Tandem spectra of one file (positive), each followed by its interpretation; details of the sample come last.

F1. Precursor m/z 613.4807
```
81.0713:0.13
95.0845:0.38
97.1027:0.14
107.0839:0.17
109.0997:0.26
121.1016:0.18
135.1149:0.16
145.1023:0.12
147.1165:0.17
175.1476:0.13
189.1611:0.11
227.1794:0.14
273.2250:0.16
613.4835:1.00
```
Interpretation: The ion is C39H65O5+. A better scan would help confirm this. tR 1325 s.

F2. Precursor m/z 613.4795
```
81.0686:0.27 C6H9+
95.0849:0.22 C7H11+
107.0848:0.11 C8H11+
145.0994:0.25
147.1163:0.12 C11H15+
149.1328:0.14 C11H17+
159.1190:0.13
161.1340:0.23
163.1481:0.10 C12H19+
173.1323:0.12 C13H17+
177.1620:0.10
189.1649:0.10
335.2567:0.19 C21H35O3+
613.4824:1.00 precursor
```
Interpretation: Ion C39H65O5+, likely [M+H]+ of C39H64O5; structure open. tR 1327 s.

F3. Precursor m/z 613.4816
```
79.0535:0.21 C6H7+
81.0699:0.18 C6H9+
83.0846:0.29 C6H11+
93.0705:0.20 C7H9+
95.0842:0.21 C7H11+
97.1029:0.17
107.0847:0.22 C8H11+
109.1031:0.27
119.0859:0.29 C9H11+
121.1009:0.18 C9H13+
135.1139:0.29
149.1322:0.20 C11H17+
175.1480:0.20 C13H19+
613.4824:1.00 precursor
```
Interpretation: The ion is C39H65O5+. Class: Glycerolipids. tR 1327 s.

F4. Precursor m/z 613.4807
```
69.0701:0.19 C5H9+
81.0701:0.22 C6H9+
93.0703:0.14 C7H9+
95.0842:0.19 C7H11+
107.0858:0.16 C8H11+
109.1022:0.12 C8H13+
119.0843:0.13 C9H11+
121.1001:0.12 C9H13+
123.1155:0.12 C9H15+
131.0866:0.11
135.1152:0.21
147.1161:0.16 C11H15+
335.2624:0.10
613.4840:1.00 precursor
```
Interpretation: Ion C39H65O5+, likely [M+H]+ of C39H64O5; structure open. Class: Glycerolipids. tR 1338 s.

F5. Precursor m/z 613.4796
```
81.0690:0.25 C6H9+
83.0870:0.12
95.0842:0.34 C7H11+
109.0997:0.22 C8H13+
117.0685:0.11 C9H9+
119.0856:0.11 C9H11+
121.1016:0.14 C9H13+
123.1174:0.31 C9H15+
131.0838:0.12
135.1170:0.17 C10H15+
147.1167:0.11 C11H15+
259.2043:0.11 C18H27O+
261.2229:0.13
613.4803:1.00 precursor
```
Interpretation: Ion formula probably C39H65O5+. tR 1338 s.

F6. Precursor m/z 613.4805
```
81.0691:0.31 C6H9+
91.0531:0.10 C7H7+
95.0853:0.21 C7H11+
107.0863:0.12 C8H11+
109.1011:0.19 C8H13+
119.0852:0.11 C9H11+
121.1015:0.16 C9H13+
123.1158:0.15 C9H15+
131.0842:0.13 C10H11+
149.1320:0.16 C11H17+
161.1341:0.11
171.1184:0.09
261.2238:0.13
613.4828:1.00 precursor
```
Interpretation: Ion C39H65O5+, likely [M+H]+ of C39H64O5; structure open. Class: Glycerolipids. tR 1339 s.

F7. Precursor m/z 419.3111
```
57.0739:0.13
58.0738:0.14
68.0575:0.16
71.0861:0.18 C5H11+
73.0288:0.14 C3H5O2+
82.0731:0.10
149.0221:1.00 C8H5O3+
152.0792:0.11
155.0733:0.14
194.9993:0.10
226.1865:0.12
227.9898:0.15
357.3354:0.10
394.7776:0.10
```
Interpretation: Ion C26H43O4+, likely [M+H]+ of C26H42O4; structure open. Class: Benzene and substituted derivatives. A better scan would help confirm this. tR 1345 s.
Candidates for C26H42O4 [M+H]+, with the chance of each: Octyl decyl phthalate, CCCCCCCCCCOC(=O)c1ccccc1C(=O)OCCCCCCCC 5% | Dinonyl phthalate, CCCCCCCCCOC(=O)c1ccccc1C(=O)OCCCCCCCCC 3% | 1-O-dodecyl 2-O-(4-methylpentyl) benzene-1,2-dicarboxylate, CCCCCCCCCCCCOC(=O)c1ccccc1C(=O)OCCCC(C)C 3% | none of these 89%

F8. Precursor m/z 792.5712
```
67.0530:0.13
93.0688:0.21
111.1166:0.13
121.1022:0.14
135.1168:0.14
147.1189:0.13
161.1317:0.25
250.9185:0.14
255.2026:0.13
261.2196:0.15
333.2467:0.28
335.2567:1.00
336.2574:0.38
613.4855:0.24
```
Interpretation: By mass alone: 161.1317 C12H17+, 135.1168 C10H15+, 111.1166 C8H15+. Formula: undetermined. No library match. tR 1346 s.

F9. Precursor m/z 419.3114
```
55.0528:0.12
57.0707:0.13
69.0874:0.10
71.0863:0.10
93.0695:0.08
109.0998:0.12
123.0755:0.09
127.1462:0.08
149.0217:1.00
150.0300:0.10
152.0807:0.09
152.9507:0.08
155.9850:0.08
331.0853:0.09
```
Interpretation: Ion formula probably C26H43O4+. A better scan would help confirm this. Some main peaks are unassigned, so the spectrum may be mixed. tR 1355 s.

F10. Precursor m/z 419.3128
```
61.0288:0.07 C2H5O2+
81.0694:0.15 C6H9+
95.0855:0.09 C7H11+
105.0765:0.07
121.0303:0.07
136.9555:0.10
142.9775:0.09
149.0233:1.00 C8H5O3+
150.0247:0.16
151.0740:0.06 C9H11O2+
167.0342:0.06 C8H7O4+
175.0116:0.08
187.1495:0.07
223.1256:0.07
```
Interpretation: Ion C26H43O4+, likely [M+H]+ of C26H42O4; structure open. Class: Benzene and substituted derivatives. tR 1358 s.

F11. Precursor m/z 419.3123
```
55.0535:0.22 C4H7+
57.0528:0.11
57.0698:0.16 C4H9+
67.0560:0.16
71.0850:0.10 C5H11+
79.0541:0.17 C6H7+
85.1017:0.16 C6H13+
123.1127:0.11
127.1532:0.12
149.0223:1.00 C8H5O3+
150.0269:0.15
192.0660:0.12
200.0094:0.12
213.1295:0.11
```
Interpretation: Ion formula probably C26H43O4+. Class: Benzene and substituted derivatives. tR 1358 s.

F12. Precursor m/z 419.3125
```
67.0557:0.11
85.1016:0.12 C6H13+
91.0535:0.12 C7H7+
93.0695:0.10 C7H9+
105.0710:0.08
121.1001:0.08 C9H13+
132.9959:0.09
149.0235:1.00 C8H5O3+
152.9762:0.09
189.9935:0.08
293.1732:0.10 C17H25O4+ loss of C9H18
303.1667:0.10
309.8147:0.08
404.3511:0.09
```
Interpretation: Ion C26H43O4+, likely [M+H]+ of C26H42O4; structure open. Class: Benzene and substituted derivatives. tR 1360 s.

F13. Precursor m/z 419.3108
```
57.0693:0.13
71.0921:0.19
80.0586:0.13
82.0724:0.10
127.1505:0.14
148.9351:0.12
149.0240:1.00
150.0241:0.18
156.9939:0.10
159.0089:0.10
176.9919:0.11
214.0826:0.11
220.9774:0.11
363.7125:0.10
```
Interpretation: The ion is C26H43O4+. A better scan would help confirm this. Some main peaks are unassigned, so the spectrum may be mixed. tR 1361 s.

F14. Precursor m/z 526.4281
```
45.0322:0.10 C2H5O+
47.0362:0.12
89.0592:1.00
130.0868:0.11
133.0860:0.84
177.1094:0.10
255.2278:0.13
265.1609:0.11
326.8954:0.11
327.2039:0.66
329.2004:0.18
436.3705:0.11
509.4144:0.10
526.4314:0.25 precursor
```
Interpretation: Ion C27H60NO8+, likely [M+NH4]+ of C27H56O8; structure open. Class: Organooxygen compounds. A better scan would help confirm this. tR 1368 s.

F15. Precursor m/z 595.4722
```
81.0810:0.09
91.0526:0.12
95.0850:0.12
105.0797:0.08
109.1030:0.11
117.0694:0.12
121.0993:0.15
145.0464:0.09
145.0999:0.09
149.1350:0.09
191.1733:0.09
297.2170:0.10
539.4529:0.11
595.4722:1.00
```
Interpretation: Ion formula probably C39H63O4+. A better scan would help confirm this. tR 1369 s.

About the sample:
Source: Nepenthes x ventrata
Instrument: Bruker Daltonics maXis series
Study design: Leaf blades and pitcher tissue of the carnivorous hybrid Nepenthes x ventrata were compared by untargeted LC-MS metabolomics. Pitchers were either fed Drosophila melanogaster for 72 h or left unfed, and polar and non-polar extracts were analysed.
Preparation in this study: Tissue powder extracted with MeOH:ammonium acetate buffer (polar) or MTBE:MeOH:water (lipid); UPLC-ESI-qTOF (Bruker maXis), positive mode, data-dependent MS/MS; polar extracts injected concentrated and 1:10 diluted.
Material: pitcher tissue
Extract: polar (methanol buffer)
Time: 72 h
Treatment: untreated (no prey)
Method: diluted 1:10 injection, positive mode
Data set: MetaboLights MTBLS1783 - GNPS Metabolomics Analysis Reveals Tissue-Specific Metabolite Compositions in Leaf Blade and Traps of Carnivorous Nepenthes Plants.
Tags: GNPS Metabolomics MetaboLights
